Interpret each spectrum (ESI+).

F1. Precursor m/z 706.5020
71.0854 [10](C5H11+) 81.0696 [16](C6H9+) 83.0853 [12](C6H11+) 85.1010 [16](C6H13+) 95.0853 [31](C7H11+) 97.1010 [11](C7H13+) 109.1010 [21](C8H13+) 123.1166 [12](C9H15+) 137.1321 [6](C10H17+) 239.2369 [28](C16H31O+) 257.2476 [11](C16H33O2+) 282.2794 [13](C18H36NO+) 313.2735 [35](C19H37O3+) 314.2774 [7] 327.2533 [11](C19H35O4+) 565.4825 [73](C35H65O5+ (C2H8NO4P lost)) 566.4856 [27] 706.5009 [100](C37H73NO9P+ precursor)
Call: Tentatively CCCCCCCCCCCCCCCC(=O)NCCOP(=O)(O)OCC(COC(=O)CCCCC)OC(=O)CCCCCCCCC or a related isomer (C37H72NO9P, [M+H]+). Class: Glycerophospholipids. Retention time: 18.2 min.

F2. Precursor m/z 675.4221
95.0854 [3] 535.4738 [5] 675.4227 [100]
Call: Tentative composition C40H60NaO7+. This ion alone may not settle the call. Retention time: 18.7 min.

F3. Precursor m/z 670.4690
95.0856 [6](C7H11+) 107.0849 [5](C8H11+) 109.1016 [7](C8H13+) 111.0443 [11](C6H7O2+) 119.0855 [100](C9H11+) 120.0891 [12] 129.0535 [8](C6H9O3+) 135.0804 [22](C9H11O+) 239.2376 [14] 385.2949 [25](C22H41O5+) 501.3573 [10](C31H49O5+ (C9H15NO2 lost)) 519.3689 [30] 520.3708 [8] 653.4401 [18](C40H61O7+ (NH3 lost)) 654.4490 [9]
Call: Tentative composition C40H64NO7+. Retention time: 18.8 min.

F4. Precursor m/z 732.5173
81.0695 [23](C6H9+) 83.0855 [21](C6H11+) 95.0852 [37](C7H11+) 97.1009 [17](C7H13+) 107.0856 [9](C8H11+) 109.1013 [24](C8H13+) 121.1014 [17](C9H13+) 123.1168 [9](C9H15+) 135.1170 [18](C10H15+) 149.1323 [11](C11H17+) 151.1481 [9](C11H19+) 233.2263 [10](C17H29+) 251.2373 [10](C17H31O+) 325.2746 [26](C23H35N+•) 341.2713 [13](C23H35NO+•) 591.4984 [67](C37H67O5+ (C2H8NO4P lost)) 592.5023 [21] 732.5167 [100](C39H75NO9P+ precursor)
Call: Likely formula C39H74NO9P ([M+H]+, ion C39H75NO9P+). Retention time: 18.8 min.

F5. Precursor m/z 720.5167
81.0700 [14](C6H9+) 83.0850 [13](C6H11+) 95.0854 [25](C7H11+) 97.1014 [12](C7H13+) 109.1013 [16](C8H13+) 111.1158 [9](C8H15+) 121.1009 [17](C9H13+) 123.1170 [8](C9H15+) 135.1165 [15](C10H15+) 149.1320 [11](C11H17+) 233.2271 [11] 251.2369 [11](C17H31O+) 294.2807 [10] 325.2738 [15](C20H37O3+) 577.5208 [10] 579.4986 [100](C36H67O5+ (C2H8NO4P lost)) 580.5010 [43] 720.5168 [66](C38H75NO9P+ precursor)
Call: Tentative composition C38H75NO9P+. Class: Glycerophospholipids. Retention time: 18.9 min.

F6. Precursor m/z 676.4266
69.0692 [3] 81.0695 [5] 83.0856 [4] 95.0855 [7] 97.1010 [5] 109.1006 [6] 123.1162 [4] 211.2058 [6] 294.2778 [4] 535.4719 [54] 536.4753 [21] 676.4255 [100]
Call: Small ions: 123.1162 C9H15+, 109.1006 C8H13+, 97.1010 C7H13+, 95.0855 C7H11+, 83.0856 C6H11+, 81.0695 C6H9+, 69.0692 C5H9+. Retention time: 19.0 min.

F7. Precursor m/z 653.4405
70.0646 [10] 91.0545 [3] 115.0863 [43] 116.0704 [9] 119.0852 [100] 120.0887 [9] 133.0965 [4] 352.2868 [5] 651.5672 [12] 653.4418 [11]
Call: Small ions: 119.0852 C9H11+, 116.0704 C5H10NO2+, 115.0863 C5H11N2O+, 70.0646 C4H8N+. Retention time: 19.1 min.

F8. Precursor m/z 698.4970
119.0852 [100](C9H11+) 120.0885 [9] 120.9659 [5] 135.0799 [4](C9H11O+) 164.0080 [4] 681.4714 [24](C42H65O7+ (NH3 lost)) 682.4747 [11]
Call: Likely formula C42H64O7 ([M+NH4]+, ion C42H68NO7+). Retention time: 19.8 min.
Possible structures for C42H64O7 [M+NH4]+ (probability): 33% CCCCCCCCCCCCCCCCCC(=O)OCC(O)C1OC(c2ccc(C)c(C)c2)OC2COC(c3ccc(C)c(C)c3)OC21; 67% none of these

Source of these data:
Organism: Burkholderia
MS platform: impact
Run details: extract: ethyl acetate; time: 48 h; strain: Burkholderia thailandensis E264; medium: LB
Title: Burkholderia trimethoprim LB
